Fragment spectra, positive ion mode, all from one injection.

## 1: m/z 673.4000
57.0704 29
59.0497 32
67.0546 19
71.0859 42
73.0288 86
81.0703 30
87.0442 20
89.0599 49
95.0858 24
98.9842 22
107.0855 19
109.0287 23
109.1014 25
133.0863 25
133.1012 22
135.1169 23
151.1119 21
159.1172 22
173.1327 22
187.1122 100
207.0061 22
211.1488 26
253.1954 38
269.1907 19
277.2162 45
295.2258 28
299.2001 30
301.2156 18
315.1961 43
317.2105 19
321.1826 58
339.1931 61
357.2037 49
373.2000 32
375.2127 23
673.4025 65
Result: Small ions: 173.1327 C13H17+, 159.1172 C12H15+, 135.1169 C10H15+, 133.1012 C10H13+, 133.0863 C6H13O3+, 109.1014 C8H13+, 109.0287 C6H5O2+, 107.0855 C8H11+, 95.0858 C7H11+, 89.0599 C4H9O2+, 87.0442 C4H7O2+, 81.0703 C6H9+, 73.0288 C3H5O2+, 71.0859 C5H11+, 67.0546 C5H7+, 59.0497 C3H7O+, 57.0704 C4H9+. Often a marker: 133.0863 (polyethylene glycol unit), 89.0599 (polyethylene glycol unit); isomers are possible. tR 334 s.

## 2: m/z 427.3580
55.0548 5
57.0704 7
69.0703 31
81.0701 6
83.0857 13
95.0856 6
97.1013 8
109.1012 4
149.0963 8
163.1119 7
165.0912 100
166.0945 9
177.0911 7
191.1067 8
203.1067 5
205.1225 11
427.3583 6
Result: C29H47O2+; most likely C29H46O2 as [M+H]+. No structure assigned. tR 342 s.
Chance of each structure for C29H46O2 [M+H]+: CC(C)=CCCC(C)=CCCC(C)CCCC1(C)CCc2c(C)c(O)c(C)c(C)c2O1 (49%); other (51%)
Peak formulas, by exact mass: 55.0548: C4H7+; 57.0704: C4H9+; 69.0703: C5H9+; 81.0701: C6H9+; 83.0857: C6H11+; 95.0856: C7H11+; 97.1013: C7H13+; 109.1012: C8H13+; 149.0963: C10H13O+; 163.1119: C11H15O+; 165.0912: C10H13O2+; 177.0911: C11H13O2+; 191.1067: C12H15O2+; 203.1067: C13H15O2+; 205.1225: C13H17O2+; 427.3583: C29H47O2+ (precursor)

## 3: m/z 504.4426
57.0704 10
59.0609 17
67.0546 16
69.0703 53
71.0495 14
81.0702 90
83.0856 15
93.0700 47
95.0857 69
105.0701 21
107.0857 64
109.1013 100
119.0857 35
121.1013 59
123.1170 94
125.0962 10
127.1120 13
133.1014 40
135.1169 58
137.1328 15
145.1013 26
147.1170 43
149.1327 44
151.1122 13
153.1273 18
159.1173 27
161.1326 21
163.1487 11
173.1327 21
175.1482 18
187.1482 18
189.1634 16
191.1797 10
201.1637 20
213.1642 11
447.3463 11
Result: C32H58NO3+; most likely C32H54O3 as [M+NH4]+. No structure assigned. tR 342 s.
Peak formulas, by exact mass: 57.0704: C4H9+; 67.0546: C5H7+; 69.0703: C5H9+; 71.0495: C4H7O+; 81.0702: C6H9+; 83.0856: C6H11+; 93.0700: C7H9+; 95.0857: C7H11+; 105.0701: C8H9+; 107.0857: C8H11+; 109.1013: C8H13+; 119.0857: C9H11+; 121.1013: C9H13+; 123.1170: C9H15+; 125.0962: C8H13O+; 127.1120: C8H15O+; 133.1014: C10H13+; 135.1169: C10H15+; 137.1328: C10H17+; 145.1013: C11H13+; 147.1170: C11H15+; 149.1327: C11H17+; 151.1122: C10H15O+; 153.1273: C10H17O+; 159.1173: C12H15+; 161.1326: C12H17+; 163.1487: C12H19+; 173.1327: C13H17+; 175.1482: C13H19+; 187.1482: C14H19+; 189.1634: C14H21+; 191.1797: C14H23+; 201.1637: C15H21+; 213.1642: C16H21+

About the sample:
Source: Rattus norvegicus
Acquired on: Q Exactive
Study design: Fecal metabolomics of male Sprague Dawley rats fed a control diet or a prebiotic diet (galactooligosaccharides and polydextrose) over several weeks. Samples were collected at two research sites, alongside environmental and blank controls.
Material: feces
Dataset: ONR RatStudy
Repository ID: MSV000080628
